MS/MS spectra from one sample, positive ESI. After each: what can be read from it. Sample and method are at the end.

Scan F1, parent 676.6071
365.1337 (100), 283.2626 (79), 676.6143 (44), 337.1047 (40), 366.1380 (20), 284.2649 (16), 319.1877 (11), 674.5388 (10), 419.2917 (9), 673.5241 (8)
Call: Best ion formula, uncertain: C39H82NO7+. Retention 644 s.

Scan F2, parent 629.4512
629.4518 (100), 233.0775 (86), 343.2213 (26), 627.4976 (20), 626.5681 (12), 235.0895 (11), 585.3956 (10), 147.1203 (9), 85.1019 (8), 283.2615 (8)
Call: Best ion formula, uncertain: C37H61N2O6+. A better scan would help confirm this. Retention 644 s.

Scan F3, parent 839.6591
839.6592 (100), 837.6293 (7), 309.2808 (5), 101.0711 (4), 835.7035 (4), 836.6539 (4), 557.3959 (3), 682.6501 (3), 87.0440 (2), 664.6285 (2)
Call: By mass alone: 101.0711 C4H9N2O+, 87.0440 C4H7O2+. Retention 635 s.

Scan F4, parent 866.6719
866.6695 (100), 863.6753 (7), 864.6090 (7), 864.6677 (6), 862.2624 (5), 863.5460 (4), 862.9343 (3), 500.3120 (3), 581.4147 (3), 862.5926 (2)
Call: Best ion formula, uncertain: C48H93NNaO10+. This ion alone may not settle the call. Retention 636 s.

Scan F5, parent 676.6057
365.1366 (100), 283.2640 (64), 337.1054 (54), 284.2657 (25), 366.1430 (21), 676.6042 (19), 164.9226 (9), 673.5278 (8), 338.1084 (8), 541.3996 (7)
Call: Best ion formula, uncertain: C39H82NO7+. Retention 643 s.

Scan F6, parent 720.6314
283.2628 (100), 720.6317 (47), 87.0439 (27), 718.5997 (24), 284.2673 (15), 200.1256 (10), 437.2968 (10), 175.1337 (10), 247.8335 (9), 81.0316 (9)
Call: By mass alone: 87.0439 C4H7O2+. Retention 642 s.

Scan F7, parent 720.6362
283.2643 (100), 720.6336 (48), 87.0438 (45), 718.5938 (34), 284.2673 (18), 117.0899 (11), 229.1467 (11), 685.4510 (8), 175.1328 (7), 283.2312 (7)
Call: Fragments: 283.2643 C18H35O2+, 87.0438 C4H7O2+. [M+NH4]+ of C41H82O8; a weak lead is CCCCCCCCCCCCCCCC(=O)OCCOCCOCCOCCOCCOCCOCCCCCCCCCCCCC or something close to it. Retention 641 s.
Candidates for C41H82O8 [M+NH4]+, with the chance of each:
- 53% CCCCCCCCCCCCCCCC(=O)OCCOCCOCCOCCOCCOCCOCCCCCCCCCCCCC
- 47% something else

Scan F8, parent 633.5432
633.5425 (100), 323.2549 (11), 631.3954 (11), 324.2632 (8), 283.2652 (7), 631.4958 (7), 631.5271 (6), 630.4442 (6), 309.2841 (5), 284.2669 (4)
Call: Best ion formula, uncertain: C38H74NaO5+. This ion alone may not settle the call. Retention 637 s.

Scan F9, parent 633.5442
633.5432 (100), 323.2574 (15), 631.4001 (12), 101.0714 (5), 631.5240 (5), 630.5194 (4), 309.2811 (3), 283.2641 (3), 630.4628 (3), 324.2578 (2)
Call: Best ion formula, uncertain: C38H74NaO5+. This ion alone may not settle the call. Retention 638 s.

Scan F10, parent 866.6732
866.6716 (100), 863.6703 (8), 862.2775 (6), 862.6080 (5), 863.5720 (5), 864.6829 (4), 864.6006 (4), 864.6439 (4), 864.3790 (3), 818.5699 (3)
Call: Best ion formula, uncertain: C48H93NNaO10+. This ion alone may not settle the call. Retention 639 s.

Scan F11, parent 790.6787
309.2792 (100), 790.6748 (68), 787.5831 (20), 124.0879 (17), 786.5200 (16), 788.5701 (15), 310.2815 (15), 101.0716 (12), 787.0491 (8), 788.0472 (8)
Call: By mass alone: 101.0716 C4H9N2O+. Retention 642 s.

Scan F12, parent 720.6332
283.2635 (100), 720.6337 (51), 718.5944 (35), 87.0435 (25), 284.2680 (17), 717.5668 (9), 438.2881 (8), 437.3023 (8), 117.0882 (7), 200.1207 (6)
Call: Fragment formulas: 283.2635 C18H35O2+, 87.0435 C4H7O2+. [M+NH4]+ of C41H82O8; a weak lead is CCCCCCCCCCCCCCCC(=O)OCCOCCOCCOCCOCCOCCOCCCCCCCCCCCCC or something close to it. Retention 644 s.
Candidates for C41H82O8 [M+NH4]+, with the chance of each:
- 53% CCCCCCCCCCCCCCCC(=O)OCCOCCOCCOCCOCCOCCOCCCCCCCCCCCCC
- 47% something else

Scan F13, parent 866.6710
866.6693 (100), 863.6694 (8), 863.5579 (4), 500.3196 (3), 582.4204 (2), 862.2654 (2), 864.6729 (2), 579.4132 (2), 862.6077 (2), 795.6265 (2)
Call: Best ion formula, uncertain: C48H93NNaO10+. This ion alone may not settle the call. Retention 638 s.

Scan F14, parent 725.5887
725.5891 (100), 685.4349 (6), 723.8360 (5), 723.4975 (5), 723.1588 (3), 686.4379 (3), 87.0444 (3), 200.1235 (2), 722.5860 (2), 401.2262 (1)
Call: By mass alone: 87.0444 C4H7O2+. Retention 639 s.

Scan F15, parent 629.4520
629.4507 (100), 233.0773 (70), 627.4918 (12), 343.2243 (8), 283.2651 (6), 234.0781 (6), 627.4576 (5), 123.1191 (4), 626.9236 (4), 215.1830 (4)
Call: Best ion formula, uncertain: C37H61N2O6+. A better scan would help confirm this. Retention 645 s.

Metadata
Sample origin: Homo sapiens
Acquired on: maXis
Sample: material: feces
Dataset: Danone fermentation study
Accession: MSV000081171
